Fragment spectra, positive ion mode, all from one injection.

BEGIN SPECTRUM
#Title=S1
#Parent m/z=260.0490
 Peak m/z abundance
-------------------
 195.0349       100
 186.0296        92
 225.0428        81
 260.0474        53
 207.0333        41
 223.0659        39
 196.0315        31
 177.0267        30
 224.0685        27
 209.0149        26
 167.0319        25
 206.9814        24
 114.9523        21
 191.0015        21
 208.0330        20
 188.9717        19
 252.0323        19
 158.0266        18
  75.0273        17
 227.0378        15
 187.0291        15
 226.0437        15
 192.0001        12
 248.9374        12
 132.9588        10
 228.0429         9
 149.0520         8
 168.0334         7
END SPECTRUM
Likely metal adduct ion. It comes off at 3.6 min.

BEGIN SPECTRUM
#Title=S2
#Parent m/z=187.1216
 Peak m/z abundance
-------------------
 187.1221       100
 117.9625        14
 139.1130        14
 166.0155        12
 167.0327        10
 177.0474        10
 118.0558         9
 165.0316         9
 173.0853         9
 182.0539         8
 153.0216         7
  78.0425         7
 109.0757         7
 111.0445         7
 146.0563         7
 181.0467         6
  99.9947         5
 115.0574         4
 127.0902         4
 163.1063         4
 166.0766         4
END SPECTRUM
Ion formula C10H16N2Na+; adduct and structure open. This ion alone may not settle the call. It comes off at 3.5 min.

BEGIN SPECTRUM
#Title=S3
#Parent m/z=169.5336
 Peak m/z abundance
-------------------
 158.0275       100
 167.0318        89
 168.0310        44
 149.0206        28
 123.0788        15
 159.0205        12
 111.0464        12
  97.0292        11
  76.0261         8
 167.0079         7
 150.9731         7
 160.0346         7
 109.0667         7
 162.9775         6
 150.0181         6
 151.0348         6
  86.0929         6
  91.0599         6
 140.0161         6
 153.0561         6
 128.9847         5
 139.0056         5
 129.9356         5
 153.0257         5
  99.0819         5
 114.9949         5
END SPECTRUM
No formula scored well. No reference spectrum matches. It comes off at 3.6 min.

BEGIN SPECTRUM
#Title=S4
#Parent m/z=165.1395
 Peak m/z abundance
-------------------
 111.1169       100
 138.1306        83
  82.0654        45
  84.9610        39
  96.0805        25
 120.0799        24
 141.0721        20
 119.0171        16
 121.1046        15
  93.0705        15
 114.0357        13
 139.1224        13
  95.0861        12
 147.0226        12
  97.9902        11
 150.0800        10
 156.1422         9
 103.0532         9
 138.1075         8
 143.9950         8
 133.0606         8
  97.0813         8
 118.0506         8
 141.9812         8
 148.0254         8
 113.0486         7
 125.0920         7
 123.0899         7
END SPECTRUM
Ion formula C10H17N2+; adduct and structure open. A better scan would help confirm this. It comes off at 3.5 min.

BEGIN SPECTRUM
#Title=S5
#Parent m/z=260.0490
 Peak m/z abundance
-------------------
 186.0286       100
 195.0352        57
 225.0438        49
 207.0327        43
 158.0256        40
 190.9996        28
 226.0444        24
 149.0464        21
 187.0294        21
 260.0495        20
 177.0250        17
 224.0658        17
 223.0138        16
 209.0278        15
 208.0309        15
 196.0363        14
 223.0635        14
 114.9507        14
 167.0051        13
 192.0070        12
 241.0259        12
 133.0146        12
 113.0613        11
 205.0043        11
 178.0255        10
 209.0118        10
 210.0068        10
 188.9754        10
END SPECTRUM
Likely metal adduct ion. It comes off at 3.6 min.

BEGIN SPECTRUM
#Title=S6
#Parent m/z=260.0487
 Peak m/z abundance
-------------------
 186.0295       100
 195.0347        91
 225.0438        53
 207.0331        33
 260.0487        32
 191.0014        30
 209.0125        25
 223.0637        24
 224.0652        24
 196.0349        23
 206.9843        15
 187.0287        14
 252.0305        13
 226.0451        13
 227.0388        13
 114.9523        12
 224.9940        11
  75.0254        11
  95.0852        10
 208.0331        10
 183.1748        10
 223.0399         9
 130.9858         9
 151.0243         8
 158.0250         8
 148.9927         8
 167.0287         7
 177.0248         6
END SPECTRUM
Likely metal adduct ion. It comes off at 3.5 min.

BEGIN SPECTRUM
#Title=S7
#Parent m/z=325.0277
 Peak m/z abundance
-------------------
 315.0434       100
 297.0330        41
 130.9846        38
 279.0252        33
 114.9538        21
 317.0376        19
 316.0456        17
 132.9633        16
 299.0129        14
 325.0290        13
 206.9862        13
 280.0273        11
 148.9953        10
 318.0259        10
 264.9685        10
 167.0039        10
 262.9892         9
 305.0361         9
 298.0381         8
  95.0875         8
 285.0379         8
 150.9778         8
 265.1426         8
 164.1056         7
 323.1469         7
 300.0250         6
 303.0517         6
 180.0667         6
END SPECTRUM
Likely calcium adduct ion: CaC9H17O8S+. It comes off at 3.6 min.

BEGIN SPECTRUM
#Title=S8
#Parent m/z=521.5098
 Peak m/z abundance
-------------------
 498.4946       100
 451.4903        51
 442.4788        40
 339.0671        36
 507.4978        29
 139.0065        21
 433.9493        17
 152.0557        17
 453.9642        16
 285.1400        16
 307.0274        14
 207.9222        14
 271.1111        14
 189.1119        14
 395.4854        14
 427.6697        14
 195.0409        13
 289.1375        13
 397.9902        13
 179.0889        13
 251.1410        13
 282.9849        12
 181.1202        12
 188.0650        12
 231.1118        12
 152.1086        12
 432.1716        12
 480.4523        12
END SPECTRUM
By mass alone: 152.1086 C9H14NO+. No formula scored well. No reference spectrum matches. It comes off at 3.4 min.

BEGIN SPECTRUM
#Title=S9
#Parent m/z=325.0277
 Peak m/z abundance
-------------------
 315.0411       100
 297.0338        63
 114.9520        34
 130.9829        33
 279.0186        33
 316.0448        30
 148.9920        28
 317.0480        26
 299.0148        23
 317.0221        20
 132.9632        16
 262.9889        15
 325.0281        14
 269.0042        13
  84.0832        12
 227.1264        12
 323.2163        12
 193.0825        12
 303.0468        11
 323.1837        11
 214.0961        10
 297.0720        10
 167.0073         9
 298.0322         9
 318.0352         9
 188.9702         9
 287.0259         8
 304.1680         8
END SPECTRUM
Likely calcium adduct ion: CaC9H17O8S+. It comes off at 3.6 min.

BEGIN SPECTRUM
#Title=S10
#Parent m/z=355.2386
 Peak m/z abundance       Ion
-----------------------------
 124.0758       100 C7H10NO+
 185.1329        78 C14H17+
  98.0608        53 C5H8NO+
 355.2378        44 precursor
 159.1147        42
 157.1044        37
 270.1828        37
 129.0715        27
 131.0875        25
 112.0799        24
 156.0938        19 C12H12+•
 145.1031        17
 141.0713        17  C11H9+
 209.1257        15
 210.1342        13
 143.0830        13 C6H11N2O2+
  86.0655        12
 353.2050        11
 160.1186        10
 353.1601        10
  97.0647         9  C6H9O+
 139.0422         8
 279.0204         8
 186.1384         8
 310.1935         8
 315.0464         8
 110.0952         7
 139.0957         7
END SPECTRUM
Ion C22H31N2O2+, likely [M+H]+ of C22H30N2O2; structure open. A better scan would help confirm this. It comes off at 3.7 min.

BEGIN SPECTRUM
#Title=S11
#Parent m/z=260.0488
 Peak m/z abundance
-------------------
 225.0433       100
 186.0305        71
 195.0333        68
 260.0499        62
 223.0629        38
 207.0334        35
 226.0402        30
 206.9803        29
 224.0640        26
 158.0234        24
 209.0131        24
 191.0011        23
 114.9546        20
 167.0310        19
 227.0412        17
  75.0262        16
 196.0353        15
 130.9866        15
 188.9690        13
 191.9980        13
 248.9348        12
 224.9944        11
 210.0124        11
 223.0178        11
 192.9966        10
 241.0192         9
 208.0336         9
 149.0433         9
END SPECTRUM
Likely metal adduct ion. It comes off at 3.6 min.

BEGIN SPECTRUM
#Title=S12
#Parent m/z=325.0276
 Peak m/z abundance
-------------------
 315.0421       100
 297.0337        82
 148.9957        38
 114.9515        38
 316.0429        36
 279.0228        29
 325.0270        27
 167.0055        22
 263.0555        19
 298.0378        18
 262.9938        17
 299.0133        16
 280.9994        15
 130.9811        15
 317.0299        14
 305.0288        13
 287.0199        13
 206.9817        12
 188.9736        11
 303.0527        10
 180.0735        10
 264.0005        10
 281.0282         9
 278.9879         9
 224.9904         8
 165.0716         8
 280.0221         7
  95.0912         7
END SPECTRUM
Likely calcium adduct ion: CaC9H17O8S+. It comes off at 3.6 min.

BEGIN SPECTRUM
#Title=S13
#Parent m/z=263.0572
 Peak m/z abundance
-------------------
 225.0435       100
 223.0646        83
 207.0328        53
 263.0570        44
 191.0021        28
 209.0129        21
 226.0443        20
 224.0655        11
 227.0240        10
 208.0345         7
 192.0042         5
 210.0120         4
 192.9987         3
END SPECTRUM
Likely siloxane background ion. It comes off at 3.5 min.

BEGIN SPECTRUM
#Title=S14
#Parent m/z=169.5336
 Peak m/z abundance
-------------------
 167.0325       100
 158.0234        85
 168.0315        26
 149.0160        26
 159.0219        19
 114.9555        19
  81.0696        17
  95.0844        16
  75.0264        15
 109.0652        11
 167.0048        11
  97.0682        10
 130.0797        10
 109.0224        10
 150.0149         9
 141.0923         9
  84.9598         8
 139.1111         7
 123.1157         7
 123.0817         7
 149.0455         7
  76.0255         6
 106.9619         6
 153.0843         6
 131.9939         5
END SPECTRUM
No formula scored well. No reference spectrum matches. It comes off at 3.5 min.

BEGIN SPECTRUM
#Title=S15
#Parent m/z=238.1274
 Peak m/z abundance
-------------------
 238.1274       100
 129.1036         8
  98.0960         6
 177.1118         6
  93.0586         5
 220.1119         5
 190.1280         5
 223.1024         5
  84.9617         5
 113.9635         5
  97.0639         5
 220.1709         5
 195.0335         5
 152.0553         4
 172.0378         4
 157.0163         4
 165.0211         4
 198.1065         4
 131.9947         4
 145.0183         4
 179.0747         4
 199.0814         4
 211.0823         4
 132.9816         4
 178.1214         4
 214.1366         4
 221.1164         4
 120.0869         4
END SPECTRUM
By mass alone: 129.1036 C6H13N2O+, 98.0960 C6H12N+. No formula scored well. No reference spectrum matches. It comes off at 3.5 min.

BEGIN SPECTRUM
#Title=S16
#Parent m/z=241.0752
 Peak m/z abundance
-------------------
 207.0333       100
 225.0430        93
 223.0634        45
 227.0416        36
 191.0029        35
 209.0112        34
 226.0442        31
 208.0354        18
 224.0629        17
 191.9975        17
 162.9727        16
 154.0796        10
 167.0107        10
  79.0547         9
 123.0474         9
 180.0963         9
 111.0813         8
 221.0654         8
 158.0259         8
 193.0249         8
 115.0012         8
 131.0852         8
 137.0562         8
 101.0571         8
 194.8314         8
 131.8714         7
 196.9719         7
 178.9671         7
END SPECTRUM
Likely siloxane background ion. It comes off at 3.6 min.

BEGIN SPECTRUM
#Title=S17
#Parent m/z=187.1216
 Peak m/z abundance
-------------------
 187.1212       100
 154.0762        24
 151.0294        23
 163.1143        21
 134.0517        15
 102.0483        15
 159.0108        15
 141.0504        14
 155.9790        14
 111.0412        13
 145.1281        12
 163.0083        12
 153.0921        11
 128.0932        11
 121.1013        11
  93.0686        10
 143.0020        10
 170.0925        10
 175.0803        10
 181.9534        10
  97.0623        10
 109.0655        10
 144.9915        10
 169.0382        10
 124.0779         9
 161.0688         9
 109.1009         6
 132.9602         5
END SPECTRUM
Tentative composition C10H16N2Na+. This ion alone may not settle the call. Much of the strong signal is not assigned to this ion. It comes off at 3.5 min.

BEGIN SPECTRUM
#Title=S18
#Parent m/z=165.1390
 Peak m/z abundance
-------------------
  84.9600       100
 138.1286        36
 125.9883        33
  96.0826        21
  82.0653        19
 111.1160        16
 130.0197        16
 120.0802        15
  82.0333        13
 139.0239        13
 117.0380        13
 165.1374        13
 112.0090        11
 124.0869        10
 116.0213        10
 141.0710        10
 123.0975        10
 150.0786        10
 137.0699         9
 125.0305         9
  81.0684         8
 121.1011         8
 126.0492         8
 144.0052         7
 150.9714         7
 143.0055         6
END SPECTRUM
Ion formula C10H17N2+; adduct and structure open. A better scan would help confirm this. Much of the strong signal is not assigned to this ion. It comes off at 3.5 min.

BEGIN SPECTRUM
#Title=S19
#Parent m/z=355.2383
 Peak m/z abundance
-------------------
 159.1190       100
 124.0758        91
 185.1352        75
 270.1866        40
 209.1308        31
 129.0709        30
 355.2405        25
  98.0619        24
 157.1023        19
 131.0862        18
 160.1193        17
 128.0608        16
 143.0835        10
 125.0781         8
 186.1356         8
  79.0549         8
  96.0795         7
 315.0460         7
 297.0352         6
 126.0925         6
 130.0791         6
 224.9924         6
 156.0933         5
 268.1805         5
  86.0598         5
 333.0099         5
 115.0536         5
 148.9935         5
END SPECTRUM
Tentative composition C22H31N2O2+. A better scan would help confirm this. It comes off at 3.6 min.

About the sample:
MS platform: maXis
Sample metadata: run type: blank; method: maXis
Dataset: UCSF E lenta cultures of 30 isolates
